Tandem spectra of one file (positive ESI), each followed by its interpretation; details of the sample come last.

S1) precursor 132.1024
(45.0327 0.10) "C2H5O+ (C4H9NO lost)"
(86.0966 1.00) "C5H12N+ (CH2O2 lost)"
(87.0989 0.16)
(90.9867 0.04)
(103.0573 0.11)
(122.9745 0.04)
Assignment: [M+H]+ of C6H13NO2; probably Isoleucine, CCC(C)C(N)C(=O)O or a near isomer. Class: Carboxylic acids and derivatives. A better scan would help confirm this. It comes off at 1780 s.
Chance of each structure for C6H13NO2 [M+H]+: Isoleucine, CCC(C)C(N)C(=O)O (75%); none of these (25%)

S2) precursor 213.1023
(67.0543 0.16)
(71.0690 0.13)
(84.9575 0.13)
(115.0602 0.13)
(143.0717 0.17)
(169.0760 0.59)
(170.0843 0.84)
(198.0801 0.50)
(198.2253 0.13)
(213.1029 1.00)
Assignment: C13H13N2O+; most likely C13H12N2O as [M+H]+. No structure assigned. It comes off at 1781 s.

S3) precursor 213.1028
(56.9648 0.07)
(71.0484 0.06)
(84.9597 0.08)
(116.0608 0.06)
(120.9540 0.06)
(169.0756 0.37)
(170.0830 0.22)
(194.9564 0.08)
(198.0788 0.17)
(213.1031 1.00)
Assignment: C13H13N2O+; most likely C13H12N2O as [M+H]+. No structure assigned. It comes off at 1781 s.

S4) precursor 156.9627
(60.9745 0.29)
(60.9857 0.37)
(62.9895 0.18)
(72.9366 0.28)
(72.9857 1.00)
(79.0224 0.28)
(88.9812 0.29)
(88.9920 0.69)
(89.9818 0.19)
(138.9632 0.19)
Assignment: Likely inorganic or metal-containing ion. It comes off at 1781 s.

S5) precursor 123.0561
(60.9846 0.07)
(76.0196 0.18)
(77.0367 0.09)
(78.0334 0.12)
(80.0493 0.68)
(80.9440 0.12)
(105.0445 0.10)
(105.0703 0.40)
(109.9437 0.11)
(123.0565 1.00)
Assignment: Tentatively Nicotinamide, NC(=O)c1cccnc1 (C6H6N2O, [M+H]+). It comes off at 1782 s.

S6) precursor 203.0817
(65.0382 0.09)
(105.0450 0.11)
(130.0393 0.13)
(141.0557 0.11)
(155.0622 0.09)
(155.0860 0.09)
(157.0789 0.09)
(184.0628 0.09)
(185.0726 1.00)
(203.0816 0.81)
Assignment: The ion is C11H11N2O2+. It comes off at 1784 s.

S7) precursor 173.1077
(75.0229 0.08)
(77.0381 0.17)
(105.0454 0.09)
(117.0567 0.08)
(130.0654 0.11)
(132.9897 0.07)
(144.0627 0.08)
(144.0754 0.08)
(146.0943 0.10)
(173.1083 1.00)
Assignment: The ion is C11H13N2+. It comes off at 1784 s.

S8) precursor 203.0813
(65.0393 0.11) "C5H5+ (C6H6N2O2 lost)"
(77.0412 0.22)
(78.0407 0.10)
(82.0288 0.14) "C4H4NO+ (C7H7NO lost)"
(103.0546 0.19) "C8H7+ (C3H4N2O2 lost)"
(105.0457 0.10) "C6H5N2+ (C5H6O2 lost)"
(130.0400 0.17)
(158.0491 0.15)
(185.0715 1.00) "C11H9N2O+ (H2O lost)"
(203.0830 0.18) "C11H11N2O2+ precursor"
Assignment: Tentatively Vasicinone, O=c1c2ccccc2nc2n1CCC2O (C11H10N2O2, [M+H]+). Class: Diazanaphthalenes. It comes off at 1784 s.
Chance of each structure for C11H10N2O2 [M+H]+: Vasicinone, O=c1c2ccccc2nc2n1CCC2O (61%); none of these (39%)

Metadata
Sample origin: Pseudomonas aeruginosa
MS platform: timsTOF Pro
Strain: isolate CH2690
Method: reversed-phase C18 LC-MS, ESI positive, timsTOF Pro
Medium: LB medium
Time: grown to OD600 about 2
Extract: methanol
Material: bacterial cell pellet
Title: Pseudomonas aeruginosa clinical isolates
Keywords: Pseudomonas aeruginosa
